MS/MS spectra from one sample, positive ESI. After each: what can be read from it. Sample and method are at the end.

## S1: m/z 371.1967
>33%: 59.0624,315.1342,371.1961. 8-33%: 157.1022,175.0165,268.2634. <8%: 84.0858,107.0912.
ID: Losses from the precursor: C4H8 to 315.1342. Fragments with one fitting formula: 157.1022 C12H13+. RT = 1.0 min

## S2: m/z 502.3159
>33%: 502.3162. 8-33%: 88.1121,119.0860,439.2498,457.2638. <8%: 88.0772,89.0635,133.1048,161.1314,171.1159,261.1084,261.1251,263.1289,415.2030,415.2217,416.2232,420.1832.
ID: Fragments with one fitting formula: 119.0860 C9H11+, 88.1121 C5H14N+. RT = 1.1 min

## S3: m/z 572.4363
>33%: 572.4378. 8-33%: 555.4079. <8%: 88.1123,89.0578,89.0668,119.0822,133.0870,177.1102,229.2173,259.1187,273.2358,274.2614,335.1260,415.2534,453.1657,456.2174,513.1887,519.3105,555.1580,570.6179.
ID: Best ion formula, uncertain: C28H62NO10+. A better scan would help confirm this. RT = 1.1 min.
Chance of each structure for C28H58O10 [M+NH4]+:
CCCCCCCCCCOCCOCCOCCOCCOCCOCCOCCOCCOCCO (25%)
something else (75%)

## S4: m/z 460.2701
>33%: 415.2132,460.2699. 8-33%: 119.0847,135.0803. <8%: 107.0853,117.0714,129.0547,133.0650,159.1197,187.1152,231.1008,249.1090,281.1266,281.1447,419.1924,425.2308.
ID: Losses from the precursor: C2H7N to 415.2132. Fragment formulas: 415.2132 C24H31O6+, 119.0847 C9H11+. Best ion formula, uncertain: C26H38NO6+. RT = 1.1 min

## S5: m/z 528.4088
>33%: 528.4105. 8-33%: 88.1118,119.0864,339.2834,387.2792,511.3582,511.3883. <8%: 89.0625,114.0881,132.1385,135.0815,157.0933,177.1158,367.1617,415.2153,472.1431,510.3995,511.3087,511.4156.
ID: Losses from the precursor: H2O to 510.3995. Fragments with one fitting formula: 135.0815 C9H11O+, 132.1385 C7H18NO+, 119.0864 C9H11+, 88.1118 C5H14N+. RT = 1.2 min

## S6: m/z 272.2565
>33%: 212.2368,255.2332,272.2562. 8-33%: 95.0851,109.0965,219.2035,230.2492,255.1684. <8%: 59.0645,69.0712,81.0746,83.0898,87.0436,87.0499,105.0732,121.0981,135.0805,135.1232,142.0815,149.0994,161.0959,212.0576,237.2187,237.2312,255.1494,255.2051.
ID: Losses from the precursor: C2H4O2 to 212.2368. Fragments with one fitting formula: 87.0436 C4H7O2+. Formula candidates: C16H34NO2+ 0.64. If right, neutral C16H33NO2, [M+H]+. RT = 1.2 min

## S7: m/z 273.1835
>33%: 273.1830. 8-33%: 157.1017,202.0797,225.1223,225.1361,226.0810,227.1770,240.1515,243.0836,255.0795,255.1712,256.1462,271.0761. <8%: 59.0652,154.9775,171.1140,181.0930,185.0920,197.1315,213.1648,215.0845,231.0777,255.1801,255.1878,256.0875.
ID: The ion is C18H25O2+. A better scan would help confirm this. RT = 1.2 min

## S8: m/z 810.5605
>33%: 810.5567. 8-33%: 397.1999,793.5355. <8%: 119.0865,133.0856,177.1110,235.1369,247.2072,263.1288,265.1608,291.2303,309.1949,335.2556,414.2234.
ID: Losses from the precursor: NH3 to 793.5355. Fragments with one fitting formula: 119.0865 C9H11+. RT = 1.2 min

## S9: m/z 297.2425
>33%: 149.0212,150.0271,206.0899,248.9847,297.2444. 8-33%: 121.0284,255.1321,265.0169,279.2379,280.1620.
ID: Best ion formula, uncertain: C18H33O3+. This ion alone may not settle the call. RT = 1.2 min

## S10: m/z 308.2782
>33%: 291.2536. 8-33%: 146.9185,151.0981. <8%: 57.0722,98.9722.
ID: Losses from the precursor: NH3 to 291.2536. Best ion formula, uncertain: C16H38NO4+. RT = 1.2 min.
Chance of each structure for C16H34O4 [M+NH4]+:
2-[2-(2-decoxyethoxy)ethoxy]ethanol, CCCCCCCCCCOCCOCCOCCO (22%)
Luperox 101, CC(C)(C)OOC(C)(C)CCC(C)(C)OOC(C)(C)C (3%)
something else (75%)

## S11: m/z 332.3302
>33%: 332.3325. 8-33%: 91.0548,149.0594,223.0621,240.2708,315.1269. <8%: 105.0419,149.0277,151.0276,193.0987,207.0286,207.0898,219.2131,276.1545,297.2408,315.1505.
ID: The ion is C23H42N+. RT = 1.2 min

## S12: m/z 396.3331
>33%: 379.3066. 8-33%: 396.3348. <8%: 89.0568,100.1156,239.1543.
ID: Losses from the precursor: NH3 to 379.3066. C20H46NO6+; most likely C20H42O6 as [M+NH4]+. No structure assigned. A better scan would help confirm this. RT = 1.2 min.
Chance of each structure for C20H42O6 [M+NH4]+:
2-[2-[2-[2-(2-decoxyethoxy)ethoxy]ethoxy]ethoxy]ethanol, CCCCCCCCCCOCCOCCOCCOCCOCCO (32%)
CCCCCCC(C)CCOCCOCCOCCOCCOCCO (5%)
CCC(C)CCCCCCOCCOCCOCCOCCOCCO (5%)
CC(C)CCCC(C)CCOCCOCCOCCOCCOCCO (4%)
something else (54%)

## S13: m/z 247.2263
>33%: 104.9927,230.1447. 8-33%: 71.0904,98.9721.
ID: Best ion formula, uncertain: C14H31O3+. RT = 1.3 min

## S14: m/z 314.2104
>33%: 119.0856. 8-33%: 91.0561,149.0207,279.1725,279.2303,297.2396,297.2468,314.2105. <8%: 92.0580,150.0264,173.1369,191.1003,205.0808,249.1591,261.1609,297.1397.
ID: Losses from the precursor: H2O + NH3 to 279.1725. Fragments with one fitting formula: 119.0856 C9H11+. RT = 1.3 min

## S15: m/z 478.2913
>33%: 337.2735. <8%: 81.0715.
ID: Losses from the precursor: C2H8NO4P to 337.2735. Best ion formula, uncertain: C23H45NO7P+. Likely class: Glycerophospholipids. RT = 1.3 min

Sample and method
Run type: pooled QC
Method: positive ion mode
Project: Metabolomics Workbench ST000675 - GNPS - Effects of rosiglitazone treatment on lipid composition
Keywords: Metabolomics Workbench, ST000675, MS analysis
